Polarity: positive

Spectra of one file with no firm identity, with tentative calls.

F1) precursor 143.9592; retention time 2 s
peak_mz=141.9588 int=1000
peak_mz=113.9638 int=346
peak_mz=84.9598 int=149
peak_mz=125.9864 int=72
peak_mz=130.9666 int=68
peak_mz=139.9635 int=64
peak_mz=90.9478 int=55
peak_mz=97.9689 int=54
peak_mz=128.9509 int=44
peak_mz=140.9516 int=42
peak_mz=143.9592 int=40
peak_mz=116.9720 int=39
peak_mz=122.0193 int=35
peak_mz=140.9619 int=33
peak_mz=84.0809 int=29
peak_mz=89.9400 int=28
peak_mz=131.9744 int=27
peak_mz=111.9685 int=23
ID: Reads as inorganic or metal-containing ion. (p = 0.80)

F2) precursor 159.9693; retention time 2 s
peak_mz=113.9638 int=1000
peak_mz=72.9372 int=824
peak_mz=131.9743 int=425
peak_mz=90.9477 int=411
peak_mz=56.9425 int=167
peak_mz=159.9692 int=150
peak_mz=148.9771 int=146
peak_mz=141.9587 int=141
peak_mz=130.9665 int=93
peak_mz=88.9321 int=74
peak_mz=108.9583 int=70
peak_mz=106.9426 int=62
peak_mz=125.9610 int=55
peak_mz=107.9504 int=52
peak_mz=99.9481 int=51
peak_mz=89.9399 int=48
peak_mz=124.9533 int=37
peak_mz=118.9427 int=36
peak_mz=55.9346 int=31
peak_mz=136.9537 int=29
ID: Reads as inorganic or metal-containing ion. (p = 0.80)

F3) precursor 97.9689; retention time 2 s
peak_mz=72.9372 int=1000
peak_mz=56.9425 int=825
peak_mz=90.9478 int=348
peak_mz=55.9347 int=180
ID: Reads as inorganic or metal-containing ion. (p = 0.80)

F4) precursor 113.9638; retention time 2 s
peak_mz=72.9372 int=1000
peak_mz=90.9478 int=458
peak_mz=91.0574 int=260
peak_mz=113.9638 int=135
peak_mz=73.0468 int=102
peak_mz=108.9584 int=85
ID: Reads as inorganic or metal-containing ion. (p = 0.65)

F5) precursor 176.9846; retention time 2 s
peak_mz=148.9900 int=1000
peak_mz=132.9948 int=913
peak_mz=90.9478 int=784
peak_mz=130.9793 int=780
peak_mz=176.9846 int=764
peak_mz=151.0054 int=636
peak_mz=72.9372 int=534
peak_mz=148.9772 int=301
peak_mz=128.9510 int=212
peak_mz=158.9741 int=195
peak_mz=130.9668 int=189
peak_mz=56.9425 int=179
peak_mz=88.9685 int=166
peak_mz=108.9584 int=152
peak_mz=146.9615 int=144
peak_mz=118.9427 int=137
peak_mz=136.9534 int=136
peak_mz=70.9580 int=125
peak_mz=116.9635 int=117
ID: Probably not a sample metabolite as such: iron adduct ion, FeC4H9O4+. (p = 0.96)

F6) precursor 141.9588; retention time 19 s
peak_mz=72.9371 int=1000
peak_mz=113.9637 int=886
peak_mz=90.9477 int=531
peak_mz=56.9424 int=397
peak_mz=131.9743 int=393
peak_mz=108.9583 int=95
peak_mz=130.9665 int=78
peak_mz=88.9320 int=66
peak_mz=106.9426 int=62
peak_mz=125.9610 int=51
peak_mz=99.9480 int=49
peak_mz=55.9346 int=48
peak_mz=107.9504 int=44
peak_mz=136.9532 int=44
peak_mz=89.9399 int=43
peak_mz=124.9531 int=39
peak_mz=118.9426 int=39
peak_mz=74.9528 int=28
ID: Reads as inorganic or metal-containing ion. (p = 0.80)

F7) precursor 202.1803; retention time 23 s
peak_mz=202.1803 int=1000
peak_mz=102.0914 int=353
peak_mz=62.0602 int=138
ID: [M+H]+ of C11H23NO2; best candidate, uncertain: 4-Hydroxy-1-(2-hydroxyethyl)-2,2,6,6-tetramethylpiperidine, CC1(C)CC(O)CC(C)(C)N1CCO. (p = 0.70).
Ranked candidates for C11H23NO2 [M+H]+: 4-Hydroxy-1-(2-hydroxyethyl)-2,2,6,6-tetramethylpiperidine, CC1(C)CC(O)CC(C)(C)N1CCO, p=70%; something else, p=30%

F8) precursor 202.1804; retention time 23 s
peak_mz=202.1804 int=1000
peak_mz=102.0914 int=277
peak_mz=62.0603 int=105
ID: [M+H]+ of C11H23NO2; best candidate, uncertain: 4-Hydroxy-1-(2-hydroxyethyl)-2,2,6,6-tetramethylpiperidine, CC1(C)CC(O)CC(C)(C)N1CCO. (p = 0.70).
Ranked candidates for C11H23NO2 [M+H]+: 4-Hydroxy-1-(2-hydroxyethyl)-2,2,6,6-tetramethylpiperidine, CC1(C)CC(O)CC(C)(C)N1CCO, p=70%; something else, p=30%

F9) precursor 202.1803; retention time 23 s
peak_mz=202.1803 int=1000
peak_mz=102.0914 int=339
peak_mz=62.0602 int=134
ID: [M+H]+ of C11H23NO2; best candidate, uncertain: 4-Hydroxy-1-(2-hydroxyethyl)-2,2,6,6-tetramethylpiperidine, CC1(C)CC(O)CC(C)(C)N1CCO. (p = 0.70).
Ranked candidates for C11H23NO2 [M+H]+: 4-Hydroxy-1-(2-hydroxyethyl)-2,2,6,6-tetramethylpiperidine, CC1(C)CC(O)CC(C)(C)N1CCO, p=70%; something else, p=30%

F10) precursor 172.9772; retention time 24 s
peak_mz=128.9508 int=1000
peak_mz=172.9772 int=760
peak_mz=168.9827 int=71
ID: Reads as inorganic or metal-containing ion. This scan alone may not settle the call. (p = 0.78)

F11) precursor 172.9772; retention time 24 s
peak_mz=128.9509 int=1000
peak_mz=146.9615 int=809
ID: Reads as inorganic or metal-containing ion. This scan alone may not settle the call. (p = 0.78)

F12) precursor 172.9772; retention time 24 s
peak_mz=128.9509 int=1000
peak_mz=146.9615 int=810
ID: Reads as inorganic or metal-containing ion. This scan alone may not settle the call. (p = 0.78)

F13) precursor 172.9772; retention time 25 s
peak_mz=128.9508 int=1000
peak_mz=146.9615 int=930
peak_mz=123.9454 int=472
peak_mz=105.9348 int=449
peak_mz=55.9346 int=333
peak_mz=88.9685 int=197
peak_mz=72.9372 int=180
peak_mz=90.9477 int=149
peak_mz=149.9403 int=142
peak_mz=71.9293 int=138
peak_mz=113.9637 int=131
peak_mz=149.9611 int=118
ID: Reads as inorganic or metal-containing ion. (p = 0.80)

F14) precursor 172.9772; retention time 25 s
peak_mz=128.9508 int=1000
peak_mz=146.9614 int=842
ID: Reads as inorganic or metal-containing ion. This scan alone may not settle the call. (p = 0.78)

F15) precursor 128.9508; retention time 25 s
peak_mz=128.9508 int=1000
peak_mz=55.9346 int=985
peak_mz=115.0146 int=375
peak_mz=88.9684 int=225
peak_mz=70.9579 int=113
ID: Reads as inorganic or metal-containing ion. (p = 0.65)
